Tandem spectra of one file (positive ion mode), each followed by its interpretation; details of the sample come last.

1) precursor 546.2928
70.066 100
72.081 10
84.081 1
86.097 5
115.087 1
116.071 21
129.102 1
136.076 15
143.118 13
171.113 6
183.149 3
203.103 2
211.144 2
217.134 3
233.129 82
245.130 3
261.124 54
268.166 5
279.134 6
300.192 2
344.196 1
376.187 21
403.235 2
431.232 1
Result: [M+H]+ of C27H39N5O7; a weak lead is CC(N)C(=O)NC(C(=O)N1CCCC1C(=O)NC(Cc1ccc(O)cc1)C(=O)N1CCCC1C(=O)O)C(C)C or something close to it. Class: Polypeptides. Estimated probability 0.58. Elutes at 281 s.
Fragment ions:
- 376.187 = C19H26N3O5+
- 279.134 = C14H19N2O4+
- 268.166 = C13H22N3O3+
- 261.124 = C14H17N2O3+
- 233.129 = C13H17N2O2+
- 171.113 = C8H15N2O2+
- 143.118 = C7H15N2O+
- 136.076 = C8H10NO+
- 116.071 = C5H10NO2+
- 86.097 = C5H12N+
- 72.081 = C4H10N+
- 70.066 = C4H8N+
Possible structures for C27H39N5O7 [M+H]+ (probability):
- CC(N)C(=O)NC(C(=O)N1CCCC1C(=O)NC(Cc1ccc(O)cc1)C(=O)N1CCCC1C(=O)O)C(C)C, p=58%
- none of these, p=42%

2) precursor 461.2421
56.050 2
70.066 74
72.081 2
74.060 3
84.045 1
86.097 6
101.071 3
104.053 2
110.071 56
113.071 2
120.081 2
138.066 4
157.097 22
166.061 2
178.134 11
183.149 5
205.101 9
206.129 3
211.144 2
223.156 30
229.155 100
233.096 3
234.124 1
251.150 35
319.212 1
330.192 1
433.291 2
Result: Tentative composition C20H37N4O6S+. Class: Carboxylic acids and derivatives. This scan alone may not settle the call. Estimated probability 0.90. Elutes at 282 s.
Fragment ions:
- 251.150 = C12H19N4O2+
- 229.155 = C11H21N2O3+
- 223.156 = C11H19N4O+
- 183.149 = C10H19N2O+
- 178.134 = C10H16N3+
- 157.097 = C7H13N2O2+
- 110.071 = C5H8N3+
- 86.097 = C5H12N+
- 70.066 = C4H8N+

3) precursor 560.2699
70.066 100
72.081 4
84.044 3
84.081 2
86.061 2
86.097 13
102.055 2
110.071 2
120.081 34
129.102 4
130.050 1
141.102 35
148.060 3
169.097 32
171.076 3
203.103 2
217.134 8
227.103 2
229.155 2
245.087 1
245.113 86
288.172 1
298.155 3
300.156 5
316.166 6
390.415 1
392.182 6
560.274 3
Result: [M+H]+ of C27H37N5O8; probably CC(N)C(=O)N1CCCC1C(=O)NC(Cc1ccccc1)C(=O)N1CCCC1C(=O)NC(CCC(=O)O)C(=O)O or a near isomer. Class: Polypeptides. Estimated probability 0.77. Elutes at 283 s.
Fragment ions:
- 560.274 = C27H38N5O8+ precursor
- 392.182 = C19H26N3O6+
- 316.166 = C17H22N3O3+
- 300.156 = C13H22N3O5+
- 245.113 = C10H17N2O5+
- 217.134 = C13H17N2O+
- 169.097 = C8H13N2O2+
- 141.102 = C7H13N2O+
- 129.102 = C6H13N2O+
- 120.081 = C8H10N+
- 86.097 = C5H12N+
- 70.066 = C4H8N+
Possible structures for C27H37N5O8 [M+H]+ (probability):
- CC(N)C(=O)N1CCCC1C(=O)NC(Cc1ccccc1)C(=O)N1CCCC1C(=O)NC(CCC(=O)O)C(=O)O, p=77%
- none of these, p=23%

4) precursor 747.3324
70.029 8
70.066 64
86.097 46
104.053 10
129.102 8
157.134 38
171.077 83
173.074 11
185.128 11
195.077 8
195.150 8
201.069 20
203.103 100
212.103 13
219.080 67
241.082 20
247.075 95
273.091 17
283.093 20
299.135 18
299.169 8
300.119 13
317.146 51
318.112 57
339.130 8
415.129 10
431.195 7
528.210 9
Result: Low-mass fragments fit 171.077 C7H11N2O3+, 157.134 C8H17N2O+, 129.102 C6H13N2O+, 86.097 C5H12N+, 70.066 C4H8N+, 70.029 C3H4NO+. Possible markers: 86.097 (leucine or isoleucine immonium), 70.066 (proline immonium). Elutes at 285 s.

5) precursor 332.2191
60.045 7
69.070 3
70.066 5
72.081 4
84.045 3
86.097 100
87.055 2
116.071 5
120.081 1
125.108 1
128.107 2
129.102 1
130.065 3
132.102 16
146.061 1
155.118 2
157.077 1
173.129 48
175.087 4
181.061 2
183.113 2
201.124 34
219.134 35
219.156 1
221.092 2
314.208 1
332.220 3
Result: [M+H]+ of C15H29N3O5; a weak lead is Leu-Ser-Ile, CCC(C)C(NC(=O)C(CO)NC(=O)C(N)CC(C)C)C(=O)O or something close to it. Estimated probability 0.51. Elutes at 287 s.
Fragment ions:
- 332.220 = C15H30N3O5+ precursor
- 219.134 = C9H19N2O4+
- 201.124 = C9H17N2O3+
- 173.129 = C8H17N2O2+
- 132.102 = C6H14NO2+
- 116.071 = C5H10NO2+
- 86.097 = C5H12N+
- 72.081 = C4H10N+
- 70.066 = C4H8N+
- 60.045 = C2H6NO+
Possible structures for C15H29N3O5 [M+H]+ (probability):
- Ile-Ser-Ile, CCC(C)C(N)C(=O)NC(CO)C(=O)NC(C(=O)O)C(C)CC, p=11%
- Leu-Ser-Leu, CC(C)CC(N)C(=O)NC(CO)C(=O)NC(CC(C)C)C(=O)O, p=6%
- Ile-Ser-Leu, CCC(C)C(N)C(=O)NC(CO)C(=O)NC(CC(C)C)C(=O)O, p=4%
- Leu-Ser-Ile, CCC(C)C(NC(=O)C(CO)NC(=O)C(N)CC(C)C)C(=O)O, p=4%
- none of these, p=75%

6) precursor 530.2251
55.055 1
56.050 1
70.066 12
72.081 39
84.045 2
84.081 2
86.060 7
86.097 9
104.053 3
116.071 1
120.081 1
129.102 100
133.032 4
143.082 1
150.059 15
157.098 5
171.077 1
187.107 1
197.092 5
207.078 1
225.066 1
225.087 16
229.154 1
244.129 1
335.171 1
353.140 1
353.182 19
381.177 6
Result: Tentative composition C23H33N5NaO8+. Another ion of the same compound would help confirm this. Estimated probability 0.63. Elutes at 290 s.
Fragment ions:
- 381.177 = C17H25N4O6+
- 353.182 = C16H25N4O5+
- 225.087 = C10H13N2O4+
- 197.092 = C9H13N2O3+
- 157.098 = C7H13N2O2+
- 129.102 = C6H13N2O+
- 86.097 = C5H12N+
- 86.060 = C4H8NO+
- 72.081 = C4H10N+
- 70.066 = C4H8N+

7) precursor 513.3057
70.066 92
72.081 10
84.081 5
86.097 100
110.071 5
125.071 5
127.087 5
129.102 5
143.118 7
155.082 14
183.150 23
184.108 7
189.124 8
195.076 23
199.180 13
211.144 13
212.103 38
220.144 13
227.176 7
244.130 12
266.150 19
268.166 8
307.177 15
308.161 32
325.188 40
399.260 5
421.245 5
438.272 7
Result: C23H41N6O7+; most likely C23H40N6O7 as [M+H]+. No structure assigned. Estimated probability 0.89. Elutes at 290 s.
Fragment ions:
- 438.272 = C21H36N5O5+ (loss of C2H5NO2)
- 421.245 = C21H33N4O5+ (loss of C2H8N2O2)
- 399.260 = C19H35N4O5+
- 325.188 = C15H25N4O4+
- 308.161 = C15H22N3O4+
- 268.166 = C13H22N3O3+
- 266.150 = C13H20N3O3+
- 244.130 = C10H18N3O4+
- 227.176 = C12H23N2O2+
- 220.144 = C12H18N3O+
- 212.103 = C9H14N3O3+
- 211.144 = C11H19N2O2+
- 199.180 = C11H23N2O+
- 195.076 = C9H11N2O3+
- 189.124 = C8H17N2O3+
- 184.108 = C8H14N3O2+
- 183.150 = C10H19N2O+
- 155.082 = C7H11N2O2+
- 143.118 = C7H15N2O+
- 129.102 = C6H13N2O+
- 127.087 = C6H11N2O+
- 125.071 = C6H9N2O+
- 110.071 = C5H8N3+
- 86.097 = C5H12N+
- 84.081 = C5H10N+
- 72.081 = C4H10N+
- 70.066 = C4H8N+

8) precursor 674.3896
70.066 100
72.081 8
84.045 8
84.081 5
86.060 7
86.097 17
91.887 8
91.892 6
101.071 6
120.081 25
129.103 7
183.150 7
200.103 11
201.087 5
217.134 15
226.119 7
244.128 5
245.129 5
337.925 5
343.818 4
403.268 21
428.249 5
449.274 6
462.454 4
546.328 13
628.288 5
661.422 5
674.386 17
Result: [M+H]+ of C33H51N7O8; a weak lead is CCC(C)C(NC(=O)C(CC(C)C)NC(=O)C1CCCN1C(=O)C(Cc1ccccc1)NC(=O)C(N)CC(N)=O)C(=O)NC(C)C(=O)O or something close to it. This scan alone may not settle the call. Estimated probability 0.51. Elutes at 292 s.
Fragment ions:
- 674.386 = C33H52N7O8+ precursor
- 546.328 = C28H44N5O6+
- 403.268 = C17H35N6O5+
- 245.129 = C14H17N2O2+
- 226.119 = C10H16N3O3+
- 217.134 = C13H17N2O+
- 201.087 = C8H13N2O4+
- 200.103 = C8H14N3O3+
- 183.150 = C10H19N2O+
- 129.103 = C6H13N2O+
- 120.081 = C8H10N+
- 101.071 = C4H9N2O+
- 86.097 = C5H12N+
- 86.060 = C4H8NO+
- 84.081 = C5H10N+
- 84.045 = C4H6NO+
- 72.081 = C4H10N+
- 70.066 = C4H8N+

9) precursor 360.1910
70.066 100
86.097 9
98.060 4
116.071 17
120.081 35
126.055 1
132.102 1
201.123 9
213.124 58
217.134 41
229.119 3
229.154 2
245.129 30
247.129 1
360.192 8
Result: [M+H]+ of C19H25N3O4; probably Phe-Pro-Pro, NC(Cc1ccccc1)C(=O)N1CCCC1C(=O)N1CCCC1C(=O)O or a near isomer. Class: Polypeptides. Estimated probability 0.74. Elutes at 292 s.
Fragment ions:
- 360.192 = C19H26N3O4+ precursor
- 245.129 = C14H17N2O2+
- 217.134 = C13H17N2O+
- 213.124 = C10H17N2O3+
- 201.123 = C9H17N2O3+
- 120.081 = C8H10N+
- 116.071 = C5H10NO2+
- 86.097 = C5H12N+
- 70.066 = C4H8N+
Possible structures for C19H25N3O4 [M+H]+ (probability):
- Phe-Pro-Pro, NC(Cc1ccccc1)C(=O)N1CCCC1C(=O)N1CCCC1C(=O)O, p=74%
- none of these, p=26%

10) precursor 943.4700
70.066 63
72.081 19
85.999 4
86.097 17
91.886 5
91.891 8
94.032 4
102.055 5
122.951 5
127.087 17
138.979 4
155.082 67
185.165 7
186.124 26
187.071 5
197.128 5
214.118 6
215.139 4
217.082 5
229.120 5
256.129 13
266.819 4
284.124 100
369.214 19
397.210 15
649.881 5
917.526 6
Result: C40H67N10O16+; most likely C40H66N10O16 as [M+H]+. No structure assigned. Estimated probability 0.73. Elutes at 293 s.
Fragment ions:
- 284.124 = C12H18N3O5+
- 256.129 = C11H18N3O4+
- 229.120 = C11H13N6+
- 217.082 = C8H13N2O5+
- 215.139 = C10H19N2O3+
- 214.118 = C9H16N3O3+
- 197.128 = C10H17N2O2+
- 187.071 = C7H11N2O4+
- 186.124 = C8H16N3O2+
- 185.165 = C10H21N2O+
- 155.082 = C7H11N2O2+
- 127.087 = C6H11N2O+
- 102.055 = C4H8NO2+
- 86.097 = C5H12N+
- 72.081 = C4H10N+
- 70.066 = C4H8N+

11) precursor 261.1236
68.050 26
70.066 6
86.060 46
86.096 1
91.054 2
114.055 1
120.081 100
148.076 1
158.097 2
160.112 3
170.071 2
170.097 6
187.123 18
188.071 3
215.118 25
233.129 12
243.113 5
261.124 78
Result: [M+H]+ of C14H16N2O3; probably cyclo(-L-Phe-D-6-Hyp), O=C1C(Cc2ccccc2)N=C(O)C2(O)CCCN12 or a near isomer. Class: Carboxylic acids and derivatives. Estimated probability 0.74. Elutes at 294 s.
Fragment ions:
- 261.124 = C14H17N2O3+ precursor
- 243.113 = C14H15N2O2+ (loss of H2O)
- 233.129 = C13H17N2O2+ (loss of CO)
- 215.118 = C13H15N2O+ (loss of CH2O2)
- 187.123 = C12H15N2+ (loss of C2H2O3)
- 170.097 = C12H12N+ (loss of C2H5NO3)
- 120.081 = C8H10N+
- 86.060 = C4H8NO+
- 70.066 = C4H8N+
- 68.050 = C4H6N+
Possible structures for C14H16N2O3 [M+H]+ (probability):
- cyclo(Phe-4-Hyp), O=C1C(Cc2ccccc2)N=C(O)C2CC(O)CN12, p=30%
- cyclo(-L-Phe-D-6-Hyp), O=C1C(Cc2ccccc2)N=C(O)C2(O)CCCN12, p=22%
- O=C1NC(Cc2ccccc2)C(=O)N2CCC(O)C12, p=8%
- 3S-hydroxylcyclo(S-Pro-S-Phe), O=C1NC(Cc2ccccc2)C(=O)N2C(O)CCC12, p=6%
- none of these, p=34%

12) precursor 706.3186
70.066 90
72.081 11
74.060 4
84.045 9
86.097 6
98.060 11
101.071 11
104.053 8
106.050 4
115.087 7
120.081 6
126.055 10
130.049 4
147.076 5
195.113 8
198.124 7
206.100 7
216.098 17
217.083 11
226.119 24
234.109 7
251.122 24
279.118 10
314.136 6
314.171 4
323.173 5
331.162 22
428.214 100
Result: Low-mass fragments fit 147.076 C5H11N2O3+, 126.055 C6H8NO2+, 120.081 C8H10N+, 115.087 C5H11N2O+, 101.071 C4H9N2O+, 98.060 C5H8NO+, 86.097 C5H12N+, 84.045 C4H6NO+, 72.081 C4H10N+, 70.066 C4H8N+. Possible markers: 70.066 (proline immonium). Elutes at 300 s.

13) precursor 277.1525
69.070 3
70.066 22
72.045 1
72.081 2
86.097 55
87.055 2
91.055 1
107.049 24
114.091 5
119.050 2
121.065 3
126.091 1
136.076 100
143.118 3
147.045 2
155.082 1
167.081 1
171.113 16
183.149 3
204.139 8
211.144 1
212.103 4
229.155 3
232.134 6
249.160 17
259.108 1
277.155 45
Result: C15H21N2O3+; most likely C15H20N2O3 as [M+H]+. No structure assigned. Estimated probability 0.78. Elutes at 301 s.
Fragment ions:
- 277.155 = C15H21N2O3+ precursor
- 249.160 = C14H21N2O2+ (loss of CO)
- 232.134 = C14H18NO2+ (loss of CH3NO)
- 204.139 = C13H18NO+ (loss of C2H3NO2)
- 171.113 = C8H15N2O2+
- 136.076 = C8H10NO+
- 114.091 = C6H12NO+
- 107.049 = C7H7O+
- 86.097 = C5H12N+
- 70.066 = C4H8N+

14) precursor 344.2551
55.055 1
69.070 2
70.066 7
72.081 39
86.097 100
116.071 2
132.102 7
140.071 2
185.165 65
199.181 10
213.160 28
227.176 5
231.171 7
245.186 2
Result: [M+H]+ of C17H33N3O4; a weak lead is Val-Leu-Ile, CCC(C)C(NC(=O)C(CC(C)C)NC(=O)C(N)C(C)C)C(=O)O or something close to it. Class: Polypeptides. Estimated probability 0.52. Elutes at 302 s.
Fragment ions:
- 231.171 = C11H23N2O3+
- 227.176 = C12H23N2O2+
- 213.160 = C11H21N2O2+
- 199.181 = C11H23N2O+
- 185.165 = C10H21N2O+
- 132.102 = C6H14NO2+
- 86.097 = C5H12N+
- 72.081 = C4H10N+
- 70.066 = C4H8N+
Possible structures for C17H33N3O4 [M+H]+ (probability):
- Val-Ile-Ile, CCC(C)C(NC(=O)C(NC(=O)C(N)C(C)C)C(C)CC)C(=O)O, p=6%
- Val-Ile-Leu, CCC(C)C(NC(=O)C(N)C(C)C)C(=O)NC(CC(C)C)C(=O)O, p=4%
- Val-Leu-Ile, CCC(C)C(NC(=O)C(CC(C)C)NC(=O)C(N)C(C)C)C(=O)O, p=3%
- none of these, p=87%

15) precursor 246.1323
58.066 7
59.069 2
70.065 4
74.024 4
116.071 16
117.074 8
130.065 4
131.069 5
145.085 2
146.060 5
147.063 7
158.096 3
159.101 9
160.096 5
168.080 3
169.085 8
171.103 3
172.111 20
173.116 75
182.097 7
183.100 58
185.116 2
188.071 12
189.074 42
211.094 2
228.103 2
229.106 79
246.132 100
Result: Tentative composition C14H17N2O2+. The selected precursor is its M+1 isotope peak. Elutes at 302 s.

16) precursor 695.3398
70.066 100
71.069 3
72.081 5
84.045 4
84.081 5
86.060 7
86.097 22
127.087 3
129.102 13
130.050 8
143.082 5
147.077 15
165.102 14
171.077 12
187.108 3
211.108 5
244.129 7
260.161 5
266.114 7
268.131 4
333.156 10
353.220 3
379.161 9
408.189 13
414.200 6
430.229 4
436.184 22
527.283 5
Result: Tentative composition C30H47N8O11+. Estimated probability 0.72. Elutes at 303 s.
Fragment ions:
- 527.283 = C23H39N6O8+
- 436.184 = C19H26N5O7+
- 414.200 = C17H28N5O7+
- 408.189 = C18H26N5O6+
- 268.131 = C13H14N7+
- 266.114 = C12H16N3O4+
- 244.129 = C10H18N3O4+
- 211.108 = C10H15N2O3+
- 171.077 = C7H11N2O3+
- 165.102 = C9H13N2O+
- 147.077 = C5H11N2O3+
- 143.082 = C6H11N2O2+
- 130.050 = C5H8NO3+
- 129.102 = C6H13N2O+
- 86.097 = C5H12N+
- 86.060 = C4H8NO+
- 84.081 = C5H10N+
- 84.045 = C4H6NO+
- 72.081 = C4H10N+
- 70.066 = C4H8N+

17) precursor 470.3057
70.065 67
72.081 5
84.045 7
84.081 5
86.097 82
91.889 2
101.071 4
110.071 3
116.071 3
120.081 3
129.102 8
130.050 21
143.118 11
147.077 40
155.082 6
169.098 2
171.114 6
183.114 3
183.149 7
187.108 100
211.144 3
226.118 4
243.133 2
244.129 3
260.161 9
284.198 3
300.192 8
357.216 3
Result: Low-mass fragments fit 171.114 C8H15N2O2+, 155.082 C7H11N2O2+, 147.077 C5H11N2O3+, 143.118 C7H15N2O+, 130.050 C5H8NO3+, 129.102 C6H13N2O+, 86.097 C5H12N+, 84.081 C5H10N+, 84.045 C4H6NO+, 72.081 C4H10N+, 70.065 C4H8N+. Possible markers: 86.097 (leucine or isoleucine immonium), 70.065 (proline immonium). Candidate ion formulas, none certain: C24H44N3O4S+, score 0.15. Elutes at 304 s.

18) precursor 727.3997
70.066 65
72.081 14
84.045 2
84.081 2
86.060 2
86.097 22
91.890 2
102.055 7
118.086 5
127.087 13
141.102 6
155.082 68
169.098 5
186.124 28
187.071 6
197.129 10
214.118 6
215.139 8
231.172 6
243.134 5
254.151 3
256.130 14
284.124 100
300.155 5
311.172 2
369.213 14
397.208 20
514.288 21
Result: Tentative composition C32H55N8O11+. Estimated probability 0.64. Elutes at 309 s.
Fragment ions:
- 514.288 = C23H40N5O8+
- 300.155 = C13H22N3O5+
- 284.124 = C12H18N3O5+
- 256.130 = C11H18N3O4+
- 243.134 = C11H19N2O4+
- 215.139 = C10H19N2O3+
- 214.118 = C9H16N3O3+
- 197.129 = C10H17N2O2+
- 187.071 = C7H11N2O4+
- 186.124 = C8H16N3O2+
- 169.098 = C8H13N2O2+
- 155.082 = C7H11N2O2+
- 141.102 = C7H13N2O+
- 127.087 = C6H11N2O+
- 118.086 = C5H12NO2+
- 102.055 = C4H8NO2+
- 86.097 = C5H12N+
- 72.081 = C4H10N+
- 70.066 = C4H8N+

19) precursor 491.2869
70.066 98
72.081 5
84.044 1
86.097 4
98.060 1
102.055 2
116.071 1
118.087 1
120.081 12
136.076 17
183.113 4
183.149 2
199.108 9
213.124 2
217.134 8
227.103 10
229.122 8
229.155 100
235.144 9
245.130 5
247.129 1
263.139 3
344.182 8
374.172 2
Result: C25H39N4O6+; most likely C25H38N4O6 as [M+H]+. No structure assigned. Estimated probability 0.89. Elutes at 310 s.
Fragment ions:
- 344.182 = C15H26N3O6+
- 235.144 = C13H19N2O2+
- 229.155 = C11H21N2O3+
- 229.122 = C15H17O2+
- 227.103 = C10H15N2O4+
- 217.134 = C13H17N2O+
- 199.108 = C9H15N2O3+
- 136.076 = C8H10NO+
- 120.081 = C8H10N+
- 72.081 = C4H10N+
- 70.066 = C4H8N+
Possible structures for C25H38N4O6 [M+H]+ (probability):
- tyrosyl-l-valyl-l-prolyl-l-leucine, CC(C)CC(NC(=O)C1CCCN1C(=O)C(NC(=O)C(N)Cc1ccc(O)cc1)C(C)C)C(=O)O, p=18%
- CCC(C)C(NC(=O)C1CCCN1C(=O)C(NC(=O)C(N)Cc1ccc(O)cc1)C(C)C)C(=O)O (in silico), p=3%
- none of these, p=79%

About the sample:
Organism: Bacteroides thetaiotaomicron
Mass spectrometer: Q Exactive
Preparation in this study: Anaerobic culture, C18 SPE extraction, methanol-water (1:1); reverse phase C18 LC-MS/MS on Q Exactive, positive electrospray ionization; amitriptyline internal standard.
Treatment: Fries extract
Medium: PSB
Method: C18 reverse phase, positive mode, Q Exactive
Strain: VPI-5482
Extract: C18 SPE, methanol-water (1:1)
Time: 0 h
Study: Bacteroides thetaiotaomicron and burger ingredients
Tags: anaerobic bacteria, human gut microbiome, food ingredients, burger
